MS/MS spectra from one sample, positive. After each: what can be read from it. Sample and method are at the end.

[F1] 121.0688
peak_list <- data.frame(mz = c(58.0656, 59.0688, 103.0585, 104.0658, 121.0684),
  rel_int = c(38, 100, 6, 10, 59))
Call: The ion is C4H10NO3+. The selected precursor is its M+1 isotope peak. RT = 583 s

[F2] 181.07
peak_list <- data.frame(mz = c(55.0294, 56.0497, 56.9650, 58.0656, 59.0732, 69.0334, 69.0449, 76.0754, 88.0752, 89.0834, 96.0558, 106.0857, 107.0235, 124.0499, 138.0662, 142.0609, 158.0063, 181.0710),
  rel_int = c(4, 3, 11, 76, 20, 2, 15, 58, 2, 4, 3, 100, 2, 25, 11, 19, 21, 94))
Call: Small ions: 142.0609 C5H8N3O2+, 138.0662 C6H8N3O+, 76.0754 C3H10NO+, 69.0449 C3H5N2+, 58.0656 C3H8N+. No confident formula. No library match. RT = 583 s

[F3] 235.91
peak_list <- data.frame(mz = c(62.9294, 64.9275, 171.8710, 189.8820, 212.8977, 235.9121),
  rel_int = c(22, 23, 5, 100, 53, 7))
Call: Likely inorganic or metal-containing ion. RT = 579 s

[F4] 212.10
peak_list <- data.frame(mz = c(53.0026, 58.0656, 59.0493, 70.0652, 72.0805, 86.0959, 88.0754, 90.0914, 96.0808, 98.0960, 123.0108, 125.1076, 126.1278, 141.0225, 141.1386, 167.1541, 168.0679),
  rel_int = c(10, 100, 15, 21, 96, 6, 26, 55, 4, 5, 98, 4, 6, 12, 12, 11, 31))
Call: Small ions: 90.0914 C4H12NO+, 88.0754 C4H10NO+, 86.0959 C5H12N+, 72.0805 C4H10N+, 70.0652 C4H8N+, 59.0493 C3H7O+, 58.0656 C3H8N+. No confident formula. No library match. RT = 581 s

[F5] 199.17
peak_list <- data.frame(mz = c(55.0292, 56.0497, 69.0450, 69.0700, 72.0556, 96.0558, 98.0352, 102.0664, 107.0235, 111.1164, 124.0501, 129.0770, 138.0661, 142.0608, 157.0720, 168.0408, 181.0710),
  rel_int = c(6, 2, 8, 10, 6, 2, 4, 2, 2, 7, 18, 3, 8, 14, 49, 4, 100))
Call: Small ions: 111.1164 C8H15+, 69.0700 C5H9+. No confident formula. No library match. RT = 583 s

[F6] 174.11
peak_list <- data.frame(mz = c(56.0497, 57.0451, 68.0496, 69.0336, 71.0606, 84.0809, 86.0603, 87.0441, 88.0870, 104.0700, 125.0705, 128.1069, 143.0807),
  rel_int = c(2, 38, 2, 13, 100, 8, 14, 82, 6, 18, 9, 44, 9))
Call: Small ions: 104.0700 C4H10NO2+. No confident formula. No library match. RT = 583 s

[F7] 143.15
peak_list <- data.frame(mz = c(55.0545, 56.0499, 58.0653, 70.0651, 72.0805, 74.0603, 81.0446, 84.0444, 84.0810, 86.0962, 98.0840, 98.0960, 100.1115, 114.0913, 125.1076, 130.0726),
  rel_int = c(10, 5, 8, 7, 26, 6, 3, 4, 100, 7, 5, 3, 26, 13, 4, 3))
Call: No confident formula. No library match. RT = 579 s

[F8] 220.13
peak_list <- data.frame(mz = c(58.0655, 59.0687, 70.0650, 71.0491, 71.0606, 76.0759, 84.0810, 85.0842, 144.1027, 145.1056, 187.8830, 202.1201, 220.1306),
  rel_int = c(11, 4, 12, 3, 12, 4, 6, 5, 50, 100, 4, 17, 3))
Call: Small ions: 84.0810 C5H10N+, 71.0606 C3H7N2+, 70.0650 C4H8N+, 58.0655 C3H8N+. No confident formula. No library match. RT = 582 s

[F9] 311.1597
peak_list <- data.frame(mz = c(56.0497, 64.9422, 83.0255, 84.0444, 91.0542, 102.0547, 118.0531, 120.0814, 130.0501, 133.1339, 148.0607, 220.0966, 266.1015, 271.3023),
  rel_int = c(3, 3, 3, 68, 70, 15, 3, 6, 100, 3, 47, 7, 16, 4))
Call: Small ions: 148.0607 C5H10NO4+, 130.0501 C5H8NO3+, 102.0547 C4H8NO2+, 91.0542 C7H7+, 84.0444 C4H6NO+. No confident formula. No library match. RT = 579 s

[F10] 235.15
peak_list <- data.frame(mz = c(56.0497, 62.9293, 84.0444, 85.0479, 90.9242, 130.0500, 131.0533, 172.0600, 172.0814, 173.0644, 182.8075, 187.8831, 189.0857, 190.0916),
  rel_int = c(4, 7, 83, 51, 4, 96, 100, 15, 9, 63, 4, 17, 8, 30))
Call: No confident formula. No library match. RT = 580 s

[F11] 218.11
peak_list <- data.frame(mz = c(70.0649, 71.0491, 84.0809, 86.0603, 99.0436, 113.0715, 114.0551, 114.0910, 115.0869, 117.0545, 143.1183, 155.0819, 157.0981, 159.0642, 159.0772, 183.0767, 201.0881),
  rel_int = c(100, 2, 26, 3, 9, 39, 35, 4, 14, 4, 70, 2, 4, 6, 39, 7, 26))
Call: Small ions: 143.1183 C7H15N2O+. No confident formula. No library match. RT = 581 s

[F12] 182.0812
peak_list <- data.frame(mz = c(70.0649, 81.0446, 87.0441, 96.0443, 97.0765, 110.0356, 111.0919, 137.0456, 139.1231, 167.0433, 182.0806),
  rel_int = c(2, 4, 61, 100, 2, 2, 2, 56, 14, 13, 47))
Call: Small ions: 137.0456 C5H5N4O+, 96.0443 C5H6NO+, 87.0441 C4H7O2+. No confident formula. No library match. RT = 580 s

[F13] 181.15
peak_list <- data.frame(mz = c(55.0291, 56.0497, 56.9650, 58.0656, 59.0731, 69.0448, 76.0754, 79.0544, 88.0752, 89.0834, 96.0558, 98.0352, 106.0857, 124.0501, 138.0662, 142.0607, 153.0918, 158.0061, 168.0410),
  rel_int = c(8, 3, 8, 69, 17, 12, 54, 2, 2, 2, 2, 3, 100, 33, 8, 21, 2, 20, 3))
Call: No confident formula. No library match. RT = 583 s

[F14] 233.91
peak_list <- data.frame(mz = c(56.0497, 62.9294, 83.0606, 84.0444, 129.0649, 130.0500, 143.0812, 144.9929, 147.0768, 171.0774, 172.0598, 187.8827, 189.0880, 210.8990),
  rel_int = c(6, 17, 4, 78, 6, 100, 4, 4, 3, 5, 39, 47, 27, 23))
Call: Likely inorganic or metal-containing ion. This scan alone may not settle the call. RT = 578 s

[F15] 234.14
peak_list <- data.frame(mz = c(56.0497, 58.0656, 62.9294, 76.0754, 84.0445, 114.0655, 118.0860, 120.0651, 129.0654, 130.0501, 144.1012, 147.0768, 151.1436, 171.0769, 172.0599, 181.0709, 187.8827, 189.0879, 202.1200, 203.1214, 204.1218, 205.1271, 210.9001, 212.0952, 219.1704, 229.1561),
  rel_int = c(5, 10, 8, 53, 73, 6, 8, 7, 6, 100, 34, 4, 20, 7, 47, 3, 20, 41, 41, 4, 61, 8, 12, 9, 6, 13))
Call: No confident formula. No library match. RT = 581 s

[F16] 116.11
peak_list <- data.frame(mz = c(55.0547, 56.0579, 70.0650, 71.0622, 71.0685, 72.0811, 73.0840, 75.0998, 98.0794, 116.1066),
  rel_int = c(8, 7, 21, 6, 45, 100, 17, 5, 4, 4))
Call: No confident formula. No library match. RT = 579 s

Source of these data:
Organism: Homo sapiens
Instrument: Q Exactive
Preparation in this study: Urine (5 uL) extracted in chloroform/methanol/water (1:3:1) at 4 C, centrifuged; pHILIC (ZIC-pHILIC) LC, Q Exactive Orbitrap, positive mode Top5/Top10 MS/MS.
Clinical group: resistant hypertension patients
Extract: chloroform/methanol/water (1:3:1)
Method: pHILIC, Q Exactive, positive mode MS/MS
Smoking: NonSmoker
Material: urine
Project: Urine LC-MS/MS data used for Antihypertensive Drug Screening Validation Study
